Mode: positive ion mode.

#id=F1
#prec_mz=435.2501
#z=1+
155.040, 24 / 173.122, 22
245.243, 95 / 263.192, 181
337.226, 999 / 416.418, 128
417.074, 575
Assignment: Likely the lipid LPA 18:2 (C21H39O7P, [M+H]+). A better scan would help confirm this. (p = 0.71). Elutes at 35.5 min. Collision energy 35.

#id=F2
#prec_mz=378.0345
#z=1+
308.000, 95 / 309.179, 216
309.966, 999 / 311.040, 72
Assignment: Reads as inorganic or metal-containing ion. A better scan would help confirm this. (p = 0.78). Elutes at 35.6 min. Collision energy 35.

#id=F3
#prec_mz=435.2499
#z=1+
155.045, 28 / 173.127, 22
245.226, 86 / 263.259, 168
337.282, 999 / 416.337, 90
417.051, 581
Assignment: Tentative composition C21H40O7P+. A better scan would help confirm this. Much of the strong signal is not assigned to this ion. Elutes at 35.5 min. Collision energy 35.

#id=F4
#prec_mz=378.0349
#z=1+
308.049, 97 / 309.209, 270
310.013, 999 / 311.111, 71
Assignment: Reads as inorganic or metal-containing ion. A better scan would help confirm this. (p = 0.78). Elutes at 35.4 min. Collision energy 35.

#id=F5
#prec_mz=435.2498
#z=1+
155.064, 29 / 173.087, 25
245.295, 105 / 263.292, 199
337.249, 999 "C17H38O4P+ loss of C4H2O3" / 416.949, 690
Assignment: A weak lead: LPA 18:2, C21H39O7P, [M+H]+. A better scan would help confirm this. (p = 0.66). Elutes at 35.3 min. Collision energy 35.

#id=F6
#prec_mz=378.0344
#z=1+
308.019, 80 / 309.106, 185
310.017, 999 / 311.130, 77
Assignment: Reads as inorganic or metal-containing ion. A better scan would help confirm this. (p = 0.78). Elutes at 35.3 min. Collision energy 35.

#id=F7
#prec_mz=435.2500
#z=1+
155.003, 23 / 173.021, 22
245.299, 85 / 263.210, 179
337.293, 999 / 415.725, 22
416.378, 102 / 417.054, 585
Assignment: Tentative composition C21H40O7P+. A better scan would help confirm this. Much of the strong signal is not assigned to this ion. Elutes at 35.4 min. Collision energy 35.

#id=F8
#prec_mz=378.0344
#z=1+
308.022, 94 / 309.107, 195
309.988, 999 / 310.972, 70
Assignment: Reads as inorganic or metal-containing ion. (p = 0.80). Elutes at 35.6 min. Collision energy 35.

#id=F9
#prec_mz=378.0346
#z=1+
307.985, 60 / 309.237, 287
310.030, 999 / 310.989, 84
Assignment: Reads as inorganic or metal-containing ion. A better scan would help confirm this. (p = 0.78). Elutes at 35.4 min. Collision energy 35.

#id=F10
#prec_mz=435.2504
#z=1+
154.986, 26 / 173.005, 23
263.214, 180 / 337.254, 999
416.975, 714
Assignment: Tentative composition C21H40O7P+. A better scan would help confirm this. Much of the strong signal is not assigned to this ion. Elutes at 35.4 min. Collision energy 35.

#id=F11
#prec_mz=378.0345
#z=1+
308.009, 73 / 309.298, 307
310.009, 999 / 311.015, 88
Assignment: Reads as inorganic or metal-containing ion. A better scan would help confirm this. (p = 0.78). Elutes at 35.6 min. Collision energy 35.

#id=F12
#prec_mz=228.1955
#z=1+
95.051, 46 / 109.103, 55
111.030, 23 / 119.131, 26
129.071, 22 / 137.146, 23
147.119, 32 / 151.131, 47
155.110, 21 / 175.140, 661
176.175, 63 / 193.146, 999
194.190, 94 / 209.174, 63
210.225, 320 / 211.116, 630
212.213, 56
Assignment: Tentative composition C13H26NO2+. A better scan would help confirm this. Much of the strong signal is not assigned to this ion. Elutes at 35.6 min. Collision energy 35.

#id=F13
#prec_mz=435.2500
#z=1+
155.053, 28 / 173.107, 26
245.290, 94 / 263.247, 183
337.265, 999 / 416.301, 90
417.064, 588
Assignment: Tentative composition C21H40O7P+. A better scan would help confirm this. Much of the strong signal is not assigned to this ion. Elutes at 35.6 min. Collision energy 35.

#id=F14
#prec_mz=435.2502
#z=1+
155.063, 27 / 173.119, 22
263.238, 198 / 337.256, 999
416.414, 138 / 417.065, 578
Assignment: Tentative composition C21H40O7P+. A better scan would help confirm this. Elutes at 35.5 min. Collision energy 35.

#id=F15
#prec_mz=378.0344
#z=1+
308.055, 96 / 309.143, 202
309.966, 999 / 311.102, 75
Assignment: Reads as inorganic or metal-containing ion. A better scan would help confirm this. (p = 0.78). Elutes at 35.5 min. Collision energy 35.

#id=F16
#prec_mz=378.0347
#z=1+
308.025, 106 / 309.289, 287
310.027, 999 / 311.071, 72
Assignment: Reads as inorganic or metal-containing ion. A better scan would help confirm this. (p = 0.78). Elutes at 35.5 min. Collision energy 35.

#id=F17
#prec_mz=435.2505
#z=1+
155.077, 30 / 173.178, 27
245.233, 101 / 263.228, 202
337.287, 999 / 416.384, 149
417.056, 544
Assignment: Tentative composition C21H40O7P+. A better scan would help confirm this. Much of the strong signal is not assigned to this ion. Elutes at 35.4 min. Collision energy 35.

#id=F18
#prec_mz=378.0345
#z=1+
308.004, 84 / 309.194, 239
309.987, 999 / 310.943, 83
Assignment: Reads as inorganic or metal-containing ion. A better scan would help confirm this. (p = 0.78). Elutes at 35.5 min. Collision energy 35.

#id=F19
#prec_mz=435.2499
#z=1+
155.126, 30 / 173.046, 23
245.226, 92 "C18H29+ loss of C3H11O7P" / 263.214, 179
337.272, 999 "C21H37O3+ loss of H3PO4" / 416.453, 90
417.103, 559
Assignment: Likely the lipid LPA 18:2 (C21H39O7P, [M+H]+). A better scan would help confirm this. (p = 0.71). Elutes at 35.6 min. Collision energy 35.

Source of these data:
Listed for the study as a whole: Jatropha curcas, blank sample
Mass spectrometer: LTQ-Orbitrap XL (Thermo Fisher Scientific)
Sample: dev stage: stage 2; isolate: KDRI2022_SE15_JC0002; tissue: fruit; organism: Jatropha curcas
Study: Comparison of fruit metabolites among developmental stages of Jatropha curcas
